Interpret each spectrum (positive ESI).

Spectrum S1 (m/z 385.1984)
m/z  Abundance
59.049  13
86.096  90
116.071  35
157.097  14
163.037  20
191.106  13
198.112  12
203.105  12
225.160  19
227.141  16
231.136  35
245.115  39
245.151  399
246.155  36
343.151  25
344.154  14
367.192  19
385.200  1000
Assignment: Fragments with one fitting formula: 116.071 C5H10NO2+, 86.096 C5H12N+. Possible markers: 86.096 (leucine or isoleucine immonium). RT = 4.1 min

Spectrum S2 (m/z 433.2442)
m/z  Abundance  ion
58.065  1000  C3H8N+
115.087  174  C5H11N2O+
132.081  126  C9H10N+
141.066  145  C6H9N2O2+
143.082  138  C6H11N2O2+
160.076  886  C10H10NO+
169.061  219  C7H9N2O3+
171.149  211  C9H19N2O+
199.144  247  C10H19N2O2+
210.160  147  C11H20N3O+
214.119  539  C9H16N3O3+
217.097  199  C12H13N2O2+
224.139  130  C11H18N3O2+
238.155  431  C12H20N3O2+
302.150  152  C16H20N3O3+
312.171  144  C18H22N3O2+
327.203  151  C15H27N4O4+
415.234  279  C22H31N4O4+
Assignment: [M+H]+ of C22H32N4O5; a weak lead is CC(C)CC1NC(=O)C(C)N(C)C(=O)CNC(=O)C(C(O)c2ccccc2)N(C)C1=O or something close to it. Class: Carboxylic acids and derivatives. RT = 4.1 min.
Chance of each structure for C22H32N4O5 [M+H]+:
- CC(C)CC1NC(=O)C(C)N(C)C(=O)CNC(=O)C(C(O)c2ccccc2)N(C)C1=O (66%)
- other (34%)

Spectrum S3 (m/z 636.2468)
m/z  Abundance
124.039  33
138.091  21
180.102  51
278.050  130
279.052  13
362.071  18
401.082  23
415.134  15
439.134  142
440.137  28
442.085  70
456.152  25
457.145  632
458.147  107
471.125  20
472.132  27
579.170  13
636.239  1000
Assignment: Fragments with one fitting formula: 124.039 C6H6NO2+. RT = 4.1 min

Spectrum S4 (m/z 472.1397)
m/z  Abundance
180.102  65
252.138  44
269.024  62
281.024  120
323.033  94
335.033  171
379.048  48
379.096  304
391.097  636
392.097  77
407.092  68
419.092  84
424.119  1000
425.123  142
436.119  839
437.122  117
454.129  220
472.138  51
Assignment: Losses from the precursor: H2O to 454.129, 2 H2O to 436.119. RT = 4.1 min

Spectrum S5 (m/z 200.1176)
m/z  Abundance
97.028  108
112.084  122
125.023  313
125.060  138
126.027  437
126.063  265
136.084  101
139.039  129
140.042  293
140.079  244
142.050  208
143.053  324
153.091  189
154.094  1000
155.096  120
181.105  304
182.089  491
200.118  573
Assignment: Fragments with one fitting formula: 142.050 C6H8NO3+. RT = 4.0 min

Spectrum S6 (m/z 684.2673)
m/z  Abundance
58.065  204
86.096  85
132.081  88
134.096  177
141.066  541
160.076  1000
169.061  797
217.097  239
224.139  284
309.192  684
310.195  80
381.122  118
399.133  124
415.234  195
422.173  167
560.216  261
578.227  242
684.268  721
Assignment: Fragments with one fitting formula: 169.061 C7H9N2O3+, 141.066 C6H9N2O2+, 134.096 C9H12N+, 132.081 C9H10N+, 86.096 C5H12N+, 58.065 C3H8N+. RT = 4.2 min

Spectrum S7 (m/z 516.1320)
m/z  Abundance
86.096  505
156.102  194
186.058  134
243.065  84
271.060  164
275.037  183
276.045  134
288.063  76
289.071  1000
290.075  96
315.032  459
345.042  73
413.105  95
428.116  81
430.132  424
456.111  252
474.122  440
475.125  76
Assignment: Losses from the precursor: C2H2O to 474.122, C2H4O2 to 456.111, C3H2O3 to 430.132. Tentative formulas, best first: C25H26NO9S+, score 0.72. If C25H26NO9S+: assigned ions: 474.122 C23H24NO8S+, 456.111 C23H22NO7S+, 430.132 C22H24NO6S+, 428.116 C22H22NO6S+, 413.105 C22H21O6S+, 345.042 C17H13O6S+, 315.032 C16H11O5S+, 289.071 C15H13O6+, 275.037 C14H11O4S+, 271.060 C15H11O5+, 243.065 C14H11O4+, 186.058 C8H12NO2S+, 156.102 C8H14NO2+, 86.096 C5H12N+. RT = 4.2 min

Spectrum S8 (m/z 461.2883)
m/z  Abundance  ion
113.057  45
123.078  46
173.093  51
217.159  48  C15H21O+
242.076  122
293.190  42
311.200  193  C21H27O2+
329.211  94  C21H29O3+
337.216  207
357.206  66  C22H29O4+
389.247  145  C27H33O2+
407.258  503  C27H35O3+
408.261  95
425.268  1000  C27H37O4+
426.272  185
443.279  361  C27H39O5+
444.282  68
461.291  636  C27H41O6+ (precursor)
Assignment: C27H41O6+; most likely C27H40O6 as [M+H]+. No structure assigned. RT = 4.0 min

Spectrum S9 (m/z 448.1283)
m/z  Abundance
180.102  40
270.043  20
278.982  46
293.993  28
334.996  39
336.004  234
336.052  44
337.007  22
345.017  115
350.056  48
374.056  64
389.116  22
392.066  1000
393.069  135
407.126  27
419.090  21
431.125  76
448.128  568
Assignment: Reads as metal adduct ion. RT = 4.2 min

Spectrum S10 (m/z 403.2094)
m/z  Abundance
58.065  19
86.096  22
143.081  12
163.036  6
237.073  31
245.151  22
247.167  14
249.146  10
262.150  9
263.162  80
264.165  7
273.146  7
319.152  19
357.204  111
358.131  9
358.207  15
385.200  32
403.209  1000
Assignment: Losses from the precursor: CH2O2 to 357.204. Fragments with one fitting formula: 143.081 C6H11N2O2+, 86.096 C5H12N+, 58.065 C3H8N+. Possible markers: 86.096 (leucine or isoleucine immonium). Tentative formulas, best first: C19H27N6O4+, score 0.17. RT = 4.1 min

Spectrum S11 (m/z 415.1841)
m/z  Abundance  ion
135.005  17
162.016  31
163.024  1000  C5H7O6+
164.027  38
174.053  38
202.084  16
203.092  46  C9H15O5+
218.079  120  C10H13NNaO3+
220.094  72  C10H15NNaO3+
234.110  30
236.089  16
330.155  67
331.163  328  C16H24N2NaO4+
332.166  35
355.161  24
373.173  361  C18H26N2NaO5+
374.176  45
415.180  299  C20H28N2NaO6+ (precursor)
Assignment: Ion formula probably C20H28N2NaO6+. Another ion of the same compound would help confirm this. RT = 3.9 min

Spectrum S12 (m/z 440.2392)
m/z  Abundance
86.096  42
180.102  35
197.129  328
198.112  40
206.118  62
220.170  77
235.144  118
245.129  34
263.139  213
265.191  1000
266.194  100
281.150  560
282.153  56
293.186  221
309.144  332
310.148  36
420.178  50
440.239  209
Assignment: Tentative formulas, best first: C21H34N3O7+, score 0.68. Top candidate: [M+H]+ of C21H33N3O7. If C21H34N3O7+: main product ions: 309.144 C15H21N2O5+, 293.186 C16H25N2O3+, 281.150 C14H21N2O4+, 265.191 C15H25N2O2+, 263.139 C14H19N2O3+, 235.144 C13H19N2O2+, 220.170 C14H22NO+, 206.118 C12H16NO2+, 197.129 C10H17N2O2+, 86.096 C5H12N+. RT = 4.1 min

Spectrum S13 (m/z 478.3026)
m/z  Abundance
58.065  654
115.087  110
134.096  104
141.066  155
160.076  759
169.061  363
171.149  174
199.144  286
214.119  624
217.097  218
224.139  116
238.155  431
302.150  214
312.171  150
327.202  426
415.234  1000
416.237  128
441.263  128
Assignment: Fragments with one fitting formula: 171.149 C9H19N2O+, 169.061 C7H9N2O3+, 141.066 C6H9N2O2+, 134.096 C9H12N+, 115.087 C5H11N2O+, 58.065 C3H8N+. Tentative formulas, best first: C24H40N5O5+, score 0.20. RT = 4.1 min

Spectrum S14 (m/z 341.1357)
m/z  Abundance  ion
163.037  43  C7H8NaO3+
172.097  18
176.068  8
189.055  14  C11H9O3+
201.089  309  C11H14NaO2+
202.092  20
220.974  10
242.114  5
243.990  5
299.125  11
341.136  1000  C18H22NaO5+ (precursor)
Assignment: C18H22NaO5+; most likely C18H22O5 as [M+Na]+. No structure assigned. Another ion of the same compound would help confirm this. RT = 4.0 min

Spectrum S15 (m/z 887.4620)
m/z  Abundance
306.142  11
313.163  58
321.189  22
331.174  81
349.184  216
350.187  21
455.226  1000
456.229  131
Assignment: [2M+Na]+ of C22H32N4O5; a weak lead is CC(C)CC1NC(=O)C(C)N(C)C(=O)CNC(=O)C(C(O)c2ccccc2)N(C)C1=O or something close to it. Class: Carboxylic acids and derivatives. Another ion of the same compound would help confirm this. RT = 4.1 min

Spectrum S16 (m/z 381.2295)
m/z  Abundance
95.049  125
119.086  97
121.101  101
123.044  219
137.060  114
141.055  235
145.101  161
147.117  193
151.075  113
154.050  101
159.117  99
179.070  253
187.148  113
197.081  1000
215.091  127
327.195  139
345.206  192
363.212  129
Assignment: Fragments with one fitting formula: 159.117 C12H15+, 154.050 C7H8NO3+, 147.117 C11H15+, 145.101 C11H13+, 141.055 C7H9O3+, 123.044 C7H7O2+, 121.101 C9H13+, 119.086 C9H11+, 95.049 C6H7O+. RT = 4.1 min

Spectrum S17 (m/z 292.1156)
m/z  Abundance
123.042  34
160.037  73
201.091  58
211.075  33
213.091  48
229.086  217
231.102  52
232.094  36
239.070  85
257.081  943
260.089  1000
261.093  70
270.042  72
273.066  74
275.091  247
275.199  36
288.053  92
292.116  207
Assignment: Ion formula C13H19NNaO5+; adduct and structure open. A better scan would help confirm this. RT = 4.1 min

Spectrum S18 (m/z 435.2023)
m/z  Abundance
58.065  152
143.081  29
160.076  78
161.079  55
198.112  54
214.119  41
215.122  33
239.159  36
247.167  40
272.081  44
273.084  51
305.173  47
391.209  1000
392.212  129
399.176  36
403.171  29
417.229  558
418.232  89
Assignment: Ion formula probably C23H31O8+. A better scan would help confirm this. RT = 4.1 min

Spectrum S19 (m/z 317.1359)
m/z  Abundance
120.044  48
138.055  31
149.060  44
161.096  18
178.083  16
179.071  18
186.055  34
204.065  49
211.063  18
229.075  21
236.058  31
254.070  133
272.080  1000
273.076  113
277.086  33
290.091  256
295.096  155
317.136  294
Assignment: Ion formula probably C16H22NaO5+. Another ion of the same compound would help confirm this. Some main peaks are unassigned, so the spectrum may be mixed. RT = 4.2 min

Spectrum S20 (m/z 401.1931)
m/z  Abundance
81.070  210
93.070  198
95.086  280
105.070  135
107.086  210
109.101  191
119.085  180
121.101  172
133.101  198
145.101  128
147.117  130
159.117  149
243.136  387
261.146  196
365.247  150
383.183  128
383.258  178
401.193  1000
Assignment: Losses from the precursor: H2O to 383.183. Fragments with one fitting formula: 159.117 C12H15+, 147.117 C11H15+, 145.101 C11H13+, 133.101 C10H13+, 121.101 C9H13+, 119.085 C9H11+, 109.101 C8H13+, 107.086 C8H11+, 105.070 C8H9+, 95.086 C7H11+, 93.070 C7H9+, 81.070 C6H9+. RT = 4.2 min

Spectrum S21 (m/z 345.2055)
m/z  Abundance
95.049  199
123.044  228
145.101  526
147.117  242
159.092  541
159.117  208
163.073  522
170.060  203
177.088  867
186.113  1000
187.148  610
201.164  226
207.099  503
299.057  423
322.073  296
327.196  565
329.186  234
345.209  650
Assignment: Losses from the precursor: H2O to 327.196. Fragments with one fitting formula: 159.117 C12H15+, 159.092 C10H11N2+, 147.117 C11H15+, 145.101 C11H13+, 123.044 C7H7O2+, 95.049 C6H7O+. Possible markers: 159.092 (tryptophan immonium). RT = 4.2 min

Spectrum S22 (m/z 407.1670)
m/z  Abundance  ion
154.050  53
185.042  32
210.113  41
275.125  47  C14H20NaO4+
293.111  229
294.115  45
313.140  30
315.133  51
329.136  29
345.204  41
357.130  174
363.216  52
375.141  1000  C18H24NaO7+
376.144  124
389.155  168
389.194  223
390.204  30
407.166  363  C19H28NaO8+ (precursor)
Assignment: Ion formula probably C19H28NaO8+. A better scan would help confirm this. RT = 4.2 min

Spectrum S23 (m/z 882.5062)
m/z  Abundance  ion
160.076  329  C10H10NO+
169.061  163  C7H9N2O3+
171.149  91  C9H19N2O+
199.144  151  C10H19N2O2+
214.119  385  C9H16N3O3+
217.097  101  C12H13N2O2+
224.139  58  C11H18N3O2+
238.155  227  C12H20N3O2+
302.150  116  C16H20N3O3+
312.170  76  C18H22N3O2+
327.203  368
349.184  130
415.234  1000
416.237  150
419.173  193
433.245  224
455.226  670
456.229  113
Assignment: Ion formula probably C44H68N9O10+. Another ion of the same compound would help confirm this. RT = 4.2 min

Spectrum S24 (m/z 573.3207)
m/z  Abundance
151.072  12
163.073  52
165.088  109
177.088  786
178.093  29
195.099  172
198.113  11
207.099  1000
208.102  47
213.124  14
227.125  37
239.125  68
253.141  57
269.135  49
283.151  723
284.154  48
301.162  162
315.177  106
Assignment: Ion formula probably C36H45O6+. Another ion of the same compound would help confirm this. Some main peaks are unassigned, so the spectrum may be mixed. RT = 4.2 min

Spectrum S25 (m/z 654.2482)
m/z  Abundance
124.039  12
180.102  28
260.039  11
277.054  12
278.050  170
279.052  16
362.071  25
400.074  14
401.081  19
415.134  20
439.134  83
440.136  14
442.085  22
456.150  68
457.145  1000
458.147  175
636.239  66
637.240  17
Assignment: Not annotated. RT = 3.9 min

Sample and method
Organism: Alternaria
Acquired on: Q Exactive
Material: fungal culture extract
Time: 3 weeks
Method: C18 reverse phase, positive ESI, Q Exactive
Extract: ethyl acetate
Project: Chemical and Genetic Fungal Diversity
